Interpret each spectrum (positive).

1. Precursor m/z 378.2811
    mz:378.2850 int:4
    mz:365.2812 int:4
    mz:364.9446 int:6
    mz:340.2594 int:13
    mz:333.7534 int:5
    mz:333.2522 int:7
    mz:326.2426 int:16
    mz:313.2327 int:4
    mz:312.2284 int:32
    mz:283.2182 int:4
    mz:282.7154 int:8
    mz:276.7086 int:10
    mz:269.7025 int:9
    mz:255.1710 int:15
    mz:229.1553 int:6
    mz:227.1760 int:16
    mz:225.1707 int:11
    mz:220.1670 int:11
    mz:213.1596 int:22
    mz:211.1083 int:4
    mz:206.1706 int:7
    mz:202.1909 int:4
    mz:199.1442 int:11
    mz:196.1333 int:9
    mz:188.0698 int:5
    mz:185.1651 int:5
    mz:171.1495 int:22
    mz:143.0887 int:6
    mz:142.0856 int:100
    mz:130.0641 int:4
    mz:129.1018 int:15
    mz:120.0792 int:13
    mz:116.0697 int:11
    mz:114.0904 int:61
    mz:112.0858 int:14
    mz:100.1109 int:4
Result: Low-mass fragments fit 116.0697 C5H10NO2+. Tentative formulas, best first: C19H40NO6+ (52% of fragment height). It comes off at 339 s.

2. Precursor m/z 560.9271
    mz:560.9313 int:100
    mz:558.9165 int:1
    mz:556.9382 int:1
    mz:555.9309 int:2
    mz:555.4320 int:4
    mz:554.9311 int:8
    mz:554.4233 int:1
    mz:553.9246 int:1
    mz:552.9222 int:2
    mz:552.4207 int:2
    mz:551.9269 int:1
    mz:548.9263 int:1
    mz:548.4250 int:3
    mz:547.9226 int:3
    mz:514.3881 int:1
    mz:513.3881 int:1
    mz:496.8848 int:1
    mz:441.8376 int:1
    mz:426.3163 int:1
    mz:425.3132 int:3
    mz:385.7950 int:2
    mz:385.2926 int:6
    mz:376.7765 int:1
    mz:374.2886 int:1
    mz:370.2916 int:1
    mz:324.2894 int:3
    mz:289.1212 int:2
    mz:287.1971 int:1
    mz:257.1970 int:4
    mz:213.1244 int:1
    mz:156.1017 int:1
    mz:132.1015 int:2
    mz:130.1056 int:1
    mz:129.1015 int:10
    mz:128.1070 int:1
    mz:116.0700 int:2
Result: Low-mass fragments fit 116.0700 C5H10NO2+. It comes off at 355 s.

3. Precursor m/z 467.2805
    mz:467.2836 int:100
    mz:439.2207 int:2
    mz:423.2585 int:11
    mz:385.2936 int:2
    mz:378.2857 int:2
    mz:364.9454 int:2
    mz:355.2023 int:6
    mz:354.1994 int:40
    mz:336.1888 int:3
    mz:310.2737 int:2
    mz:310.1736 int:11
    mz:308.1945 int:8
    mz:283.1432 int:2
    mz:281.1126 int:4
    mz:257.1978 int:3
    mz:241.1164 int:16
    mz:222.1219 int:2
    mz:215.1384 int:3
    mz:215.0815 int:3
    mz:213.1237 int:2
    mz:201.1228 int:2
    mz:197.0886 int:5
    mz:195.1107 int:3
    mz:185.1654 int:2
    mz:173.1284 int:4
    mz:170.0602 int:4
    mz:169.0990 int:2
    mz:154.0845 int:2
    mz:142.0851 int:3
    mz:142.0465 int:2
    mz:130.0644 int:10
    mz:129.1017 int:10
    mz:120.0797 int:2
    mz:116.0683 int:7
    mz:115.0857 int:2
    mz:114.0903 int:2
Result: C21H40N4NaO6+; most likely C21H40N4O6 as [M+Na]+. No structure assigned. This ion alone may not settle the call. It comes off at 346 s.
Assigned peaks: 114.0903 = C6H12NO+; 115.0857 = C5H11N2O+; 120.0797 = C8H10N+; 130.0644 = C9H8N+; 142.0851 = C7H12NO2+; 170.0602 = C11H8NO+; 185.1654 = C10H21N2O+; 310.2737 = C19H36NO2+; 378.2857 = C19H40NO6+; 467.2836 = C21H40N4NaO6+ precursor

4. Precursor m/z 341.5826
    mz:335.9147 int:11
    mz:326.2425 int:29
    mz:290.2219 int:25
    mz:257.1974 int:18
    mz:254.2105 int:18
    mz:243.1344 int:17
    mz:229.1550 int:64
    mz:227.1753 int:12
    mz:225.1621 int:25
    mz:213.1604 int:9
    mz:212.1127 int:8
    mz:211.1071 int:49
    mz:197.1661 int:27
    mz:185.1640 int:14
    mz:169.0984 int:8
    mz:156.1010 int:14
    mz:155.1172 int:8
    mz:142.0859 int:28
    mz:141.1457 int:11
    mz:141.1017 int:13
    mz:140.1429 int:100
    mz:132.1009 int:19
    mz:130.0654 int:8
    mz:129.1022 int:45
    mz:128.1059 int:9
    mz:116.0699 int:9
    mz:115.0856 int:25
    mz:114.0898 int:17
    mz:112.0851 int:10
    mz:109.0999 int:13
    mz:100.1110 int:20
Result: Low-mass fragments fit 140.1429 C9H18N+, 116.0699 C5H10NO2+, 115.0856 C5H11N2O+, 100.1110 C6H14N+. It comes off at 339 s.

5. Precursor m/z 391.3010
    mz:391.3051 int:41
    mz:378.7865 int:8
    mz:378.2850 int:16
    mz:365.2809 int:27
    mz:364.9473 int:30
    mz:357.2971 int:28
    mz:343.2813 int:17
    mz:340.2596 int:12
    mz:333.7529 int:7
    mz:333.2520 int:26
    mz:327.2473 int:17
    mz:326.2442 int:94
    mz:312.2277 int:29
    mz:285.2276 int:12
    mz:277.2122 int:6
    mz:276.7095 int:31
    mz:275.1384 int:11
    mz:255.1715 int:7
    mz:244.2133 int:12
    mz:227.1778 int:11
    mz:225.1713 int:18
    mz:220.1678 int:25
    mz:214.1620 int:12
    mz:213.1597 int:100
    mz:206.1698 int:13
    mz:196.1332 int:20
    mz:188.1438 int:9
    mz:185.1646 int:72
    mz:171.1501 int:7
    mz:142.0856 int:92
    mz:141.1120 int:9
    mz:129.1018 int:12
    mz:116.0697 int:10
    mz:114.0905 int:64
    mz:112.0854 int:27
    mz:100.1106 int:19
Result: Low-mass fragments fit 171.1501 C9H19N2O+, 116.0697 C5H10NO2+, 100.1106 C6H14N+. It comes off at 340 s.

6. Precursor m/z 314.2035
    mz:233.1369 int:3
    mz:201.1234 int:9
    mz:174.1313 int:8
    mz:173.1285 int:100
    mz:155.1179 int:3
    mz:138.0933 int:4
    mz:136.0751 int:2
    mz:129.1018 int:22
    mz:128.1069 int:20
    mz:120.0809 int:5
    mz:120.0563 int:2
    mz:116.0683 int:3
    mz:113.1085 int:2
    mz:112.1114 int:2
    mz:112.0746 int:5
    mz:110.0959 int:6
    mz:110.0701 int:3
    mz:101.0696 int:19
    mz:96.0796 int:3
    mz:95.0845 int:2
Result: Ion formula probably C15H28N3O4+. The call may need more than this one scan. It comes off at 343 s.
Assigned peaks: 101.0696 = C4H9N2O+; 110.0959 = C7H12N+; 112.0746 = C6H10NO+; 120.0809 = C8H10N+; 128.1069 = C7H14NO+; 173.1285 = C8H17N2O2+; 201.1234 = C9H17N2O3+

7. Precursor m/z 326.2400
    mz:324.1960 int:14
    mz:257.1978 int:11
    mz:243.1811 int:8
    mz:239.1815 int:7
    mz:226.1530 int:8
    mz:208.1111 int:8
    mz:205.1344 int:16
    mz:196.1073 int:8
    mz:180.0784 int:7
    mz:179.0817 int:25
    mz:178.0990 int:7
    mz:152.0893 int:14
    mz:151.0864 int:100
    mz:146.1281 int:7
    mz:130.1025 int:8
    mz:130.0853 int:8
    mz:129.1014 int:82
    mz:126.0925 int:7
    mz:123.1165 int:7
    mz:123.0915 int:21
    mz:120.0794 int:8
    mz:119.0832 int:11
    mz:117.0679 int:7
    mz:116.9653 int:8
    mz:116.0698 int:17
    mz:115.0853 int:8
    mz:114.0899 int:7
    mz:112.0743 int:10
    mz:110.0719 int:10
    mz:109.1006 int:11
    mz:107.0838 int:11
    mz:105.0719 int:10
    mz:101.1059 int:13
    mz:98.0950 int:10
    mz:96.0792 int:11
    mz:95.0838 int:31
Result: Low-mass fragments fit 146.1281 C6H16N3O+, 123.0915 C7H11N2+, 116.0698 C5H10NO2+, 115.0853 C5H11N2O+, 101.1059 C5H13N2+, 98.0950 C6H12N+. It comes off at 349 s.

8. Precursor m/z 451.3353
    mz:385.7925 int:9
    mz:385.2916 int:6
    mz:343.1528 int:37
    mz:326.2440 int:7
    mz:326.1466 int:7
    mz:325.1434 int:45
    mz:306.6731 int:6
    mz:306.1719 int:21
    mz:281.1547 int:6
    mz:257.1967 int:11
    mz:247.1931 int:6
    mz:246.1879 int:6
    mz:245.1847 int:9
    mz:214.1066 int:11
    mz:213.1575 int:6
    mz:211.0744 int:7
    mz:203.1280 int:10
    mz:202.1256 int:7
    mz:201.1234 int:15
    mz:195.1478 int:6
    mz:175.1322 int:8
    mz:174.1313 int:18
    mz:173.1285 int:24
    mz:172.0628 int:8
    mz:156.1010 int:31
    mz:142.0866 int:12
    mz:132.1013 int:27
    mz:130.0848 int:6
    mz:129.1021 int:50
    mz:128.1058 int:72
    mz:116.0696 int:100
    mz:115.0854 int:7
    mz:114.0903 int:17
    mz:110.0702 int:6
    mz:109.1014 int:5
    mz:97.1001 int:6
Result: Low-mass fragments fit 116.0696 C5H10NO2+, 115.0854 C5H11N2O+, 109.1014 C8H13+, 97.1001 C7H13+. It comes off at 350 s.

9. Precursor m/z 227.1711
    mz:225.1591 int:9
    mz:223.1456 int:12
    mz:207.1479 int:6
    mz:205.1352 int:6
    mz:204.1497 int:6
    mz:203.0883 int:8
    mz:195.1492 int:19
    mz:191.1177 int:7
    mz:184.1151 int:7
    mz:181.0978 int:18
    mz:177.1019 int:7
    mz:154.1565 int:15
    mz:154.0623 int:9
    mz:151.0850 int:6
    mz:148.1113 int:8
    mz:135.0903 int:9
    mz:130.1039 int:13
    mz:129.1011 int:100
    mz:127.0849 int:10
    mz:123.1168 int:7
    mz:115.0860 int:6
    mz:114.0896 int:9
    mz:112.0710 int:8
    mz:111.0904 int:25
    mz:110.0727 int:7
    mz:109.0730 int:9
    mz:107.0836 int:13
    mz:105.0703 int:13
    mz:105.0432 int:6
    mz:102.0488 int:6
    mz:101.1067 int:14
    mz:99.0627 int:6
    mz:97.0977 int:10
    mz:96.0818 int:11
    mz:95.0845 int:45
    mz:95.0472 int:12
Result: Ion formula probably C12H23N2O2+. A better scan would help confirm this. It comes off at 351 s.
Assigned peaks: 95.0472 = C6H7O+; 95.0845 = C7H11+; 96.0818 = C6H10N+; 101.1067 = C5H13N2+; 105.0432 = C6H5N2+; 105.0703 = C8H9+; 107.0836 = C8H11+; 111.0904 = C6H11N2+; 114.0896 = C6H12NO+; 115.0860 = C5H11N2O+; 123.1168 = C9H15+; 127.0849 = C6H11N2O+; 148.1113 = C10H14N+; 154.1565 = C10H20N+; 195.1492 = C11H19N2O+
Chance of each structure for C12H22N2O2 [M+H]+: Cyclo(L-leucyl-leucyl), CC(C)CC1NC(=O)C(CC(C)C)NC1=O, p=31%; Cyclo-(Leu-Ile), CCC(C)C1N=C(O)C(CC(C)C)N=C1O, p=4%; cyclo(L-isoleucyl-isoleucyl), CCC(C)C1NC(=O)C(C(C)CC)NC1=O, p=3%; not listed, p=62%

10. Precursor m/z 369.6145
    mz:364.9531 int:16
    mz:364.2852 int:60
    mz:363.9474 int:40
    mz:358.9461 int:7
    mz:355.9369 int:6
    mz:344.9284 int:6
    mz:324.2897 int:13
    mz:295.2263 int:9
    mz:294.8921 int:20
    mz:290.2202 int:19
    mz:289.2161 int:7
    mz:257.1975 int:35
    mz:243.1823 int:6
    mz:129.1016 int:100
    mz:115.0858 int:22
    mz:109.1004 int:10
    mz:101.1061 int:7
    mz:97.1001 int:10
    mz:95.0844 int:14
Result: Low-mass fragments fit 115.0858 C5H11N2O+, 101.1061 C5H13N2+, 97.1001 C7H13+. It comes off at 352 s.

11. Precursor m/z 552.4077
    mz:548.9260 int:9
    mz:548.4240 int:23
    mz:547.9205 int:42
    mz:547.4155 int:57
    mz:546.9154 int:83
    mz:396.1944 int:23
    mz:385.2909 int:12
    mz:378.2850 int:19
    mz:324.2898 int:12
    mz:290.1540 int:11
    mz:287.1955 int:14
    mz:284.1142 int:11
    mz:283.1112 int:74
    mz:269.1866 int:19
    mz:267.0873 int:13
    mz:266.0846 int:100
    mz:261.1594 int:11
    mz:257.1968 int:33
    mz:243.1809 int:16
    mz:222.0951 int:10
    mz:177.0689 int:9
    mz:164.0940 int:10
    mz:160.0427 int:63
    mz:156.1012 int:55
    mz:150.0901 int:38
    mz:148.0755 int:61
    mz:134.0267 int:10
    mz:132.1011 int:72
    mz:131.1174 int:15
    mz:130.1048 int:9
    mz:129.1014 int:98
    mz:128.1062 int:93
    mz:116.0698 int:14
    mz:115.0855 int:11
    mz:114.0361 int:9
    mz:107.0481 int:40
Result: Low-mass fragments fit 116.0698 C5H10NO2+, 115.0855 C5H11N2O+. It comes off at 351 s.

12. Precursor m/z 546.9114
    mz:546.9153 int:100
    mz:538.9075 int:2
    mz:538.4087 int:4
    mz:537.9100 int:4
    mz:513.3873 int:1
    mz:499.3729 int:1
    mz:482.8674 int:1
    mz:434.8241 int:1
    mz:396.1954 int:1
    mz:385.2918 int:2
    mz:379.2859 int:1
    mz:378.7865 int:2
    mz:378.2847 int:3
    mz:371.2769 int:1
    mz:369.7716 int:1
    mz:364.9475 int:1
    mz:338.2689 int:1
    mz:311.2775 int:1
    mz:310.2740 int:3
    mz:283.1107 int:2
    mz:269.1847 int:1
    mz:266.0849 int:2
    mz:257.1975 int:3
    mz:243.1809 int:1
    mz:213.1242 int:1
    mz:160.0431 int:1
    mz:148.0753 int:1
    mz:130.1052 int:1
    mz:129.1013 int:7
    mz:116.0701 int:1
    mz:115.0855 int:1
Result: Low-mass fragments fit 116.0701 C5H10NO2+, 115.0855 C5H11N2O+. It comes off at 337 s.

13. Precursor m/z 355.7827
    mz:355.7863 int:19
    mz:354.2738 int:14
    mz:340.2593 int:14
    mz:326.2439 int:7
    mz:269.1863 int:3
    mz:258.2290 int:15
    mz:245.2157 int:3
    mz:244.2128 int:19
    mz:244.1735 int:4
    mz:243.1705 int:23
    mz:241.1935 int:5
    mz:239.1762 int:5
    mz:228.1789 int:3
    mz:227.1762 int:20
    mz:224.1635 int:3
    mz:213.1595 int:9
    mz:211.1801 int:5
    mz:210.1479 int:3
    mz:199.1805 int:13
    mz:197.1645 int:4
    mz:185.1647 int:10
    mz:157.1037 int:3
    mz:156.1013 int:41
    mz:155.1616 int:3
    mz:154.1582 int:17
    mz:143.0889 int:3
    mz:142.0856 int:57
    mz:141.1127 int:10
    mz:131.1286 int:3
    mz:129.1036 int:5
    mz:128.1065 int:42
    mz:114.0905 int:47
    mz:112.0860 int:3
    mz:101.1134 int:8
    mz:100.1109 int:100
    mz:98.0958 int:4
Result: Low-mass fragments fit 154.1582 C10H20N+, 100.1109 C6H14N+. It comes off at 344 s.

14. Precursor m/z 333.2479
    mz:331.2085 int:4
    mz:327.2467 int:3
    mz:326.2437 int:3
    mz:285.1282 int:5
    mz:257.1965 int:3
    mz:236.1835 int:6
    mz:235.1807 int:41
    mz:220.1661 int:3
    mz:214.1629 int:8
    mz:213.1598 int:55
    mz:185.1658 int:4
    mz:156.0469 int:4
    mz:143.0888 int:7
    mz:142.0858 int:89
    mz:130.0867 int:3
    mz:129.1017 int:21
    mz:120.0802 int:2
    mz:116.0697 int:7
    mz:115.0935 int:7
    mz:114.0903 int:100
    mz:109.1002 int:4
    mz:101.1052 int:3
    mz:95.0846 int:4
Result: Low-mass fragments fit 116.0697 C5H10NO2+. Tentative formulas, best first: C15H33N4O4+ (75% of fragment height). It comes off at 348 s.

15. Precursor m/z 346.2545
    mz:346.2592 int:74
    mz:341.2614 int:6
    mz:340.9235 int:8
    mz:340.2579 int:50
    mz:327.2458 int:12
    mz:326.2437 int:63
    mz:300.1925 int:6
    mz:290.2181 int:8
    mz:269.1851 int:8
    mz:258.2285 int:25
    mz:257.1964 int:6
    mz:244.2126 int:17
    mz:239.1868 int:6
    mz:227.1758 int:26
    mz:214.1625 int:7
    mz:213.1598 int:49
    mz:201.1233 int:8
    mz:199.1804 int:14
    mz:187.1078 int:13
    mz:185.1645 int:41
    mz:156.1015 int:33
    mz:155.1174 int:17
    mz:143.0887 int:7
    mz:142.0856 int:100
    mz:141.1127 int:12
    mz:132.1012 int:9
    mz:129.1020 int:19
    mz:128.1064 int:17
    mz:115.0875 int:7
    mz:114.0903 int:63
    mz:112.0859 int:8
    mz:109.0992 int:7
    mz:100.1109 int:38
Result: Low-mass fragments fit 115.0875 C5H11N2O+, 100.1109 C6H14N+. It comes off at 337 s.

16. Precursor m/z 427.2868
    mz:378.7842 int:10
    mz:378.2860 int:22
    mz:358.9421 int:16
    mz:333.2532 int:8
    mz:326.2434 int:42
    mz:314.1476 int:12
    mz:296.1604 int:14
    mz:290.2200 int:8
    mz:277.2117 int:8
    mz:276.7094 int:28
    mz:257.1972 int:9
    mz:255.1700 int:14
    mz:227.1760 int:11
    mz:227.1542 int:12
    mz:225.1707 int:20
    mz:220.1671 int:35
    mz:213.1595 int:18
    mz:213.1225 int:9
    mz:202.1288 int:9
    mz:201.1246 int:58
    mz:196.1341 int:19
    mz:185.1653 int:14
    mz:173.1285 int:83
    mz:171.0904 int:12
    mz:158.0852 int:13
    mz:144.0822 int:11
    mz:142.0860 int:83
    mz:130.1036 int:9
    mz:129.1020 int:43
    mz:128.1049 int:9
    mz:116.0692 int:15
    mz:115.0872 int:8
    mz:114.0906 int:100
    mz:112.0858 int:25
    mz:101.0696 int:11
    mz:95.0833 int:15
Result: Ion formula probably C21H39N4O5+. This ion alone may not settle the call. It comes off at 345 s.
Assigned peaks: 95.0833 = C7H11+; 101.0696 = C4H9N2O+; 112.0858 = C5H10N3+; 114.0906 = C6H12NO+; 115.0872 = C5H11N2O+; 116.0692 = C5H10NO2+; 142.0860 = C7H12NO2+; 171.0904 = C11H11N2+; 173.1285 = C8H17N2O2+; 185.1653 = C10H21N2O+; 196.1341 = C11H18NO2+; 213.1225 = C10H17N2O3+; 213.1595 = C11H21N2O2+; 220.1671 = C14H22NO+; 225.1707 = C11H21N4O+; 227.1542 = C15H19N2+; 257.1972 = C12H25N4O2+; 290.2200 = C17H28N3O+; 296.1604 = C14H22N3O4+; 326.2434 = C17H32N3O3+; 333.2532 = C20H33N2O2+

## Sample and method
Organism or sample type: Photorhabdus or Xenorhabdus
Acquired on: impact
Preparation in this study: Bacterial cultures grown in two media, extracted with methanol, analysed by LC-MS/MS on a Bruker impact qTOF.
Sample metadata: material: bacterial culture extract; extract: methanol; method: Bruker impact qTOF LC-MS/MS
Project: PhotoXeno Thai screen
Tags: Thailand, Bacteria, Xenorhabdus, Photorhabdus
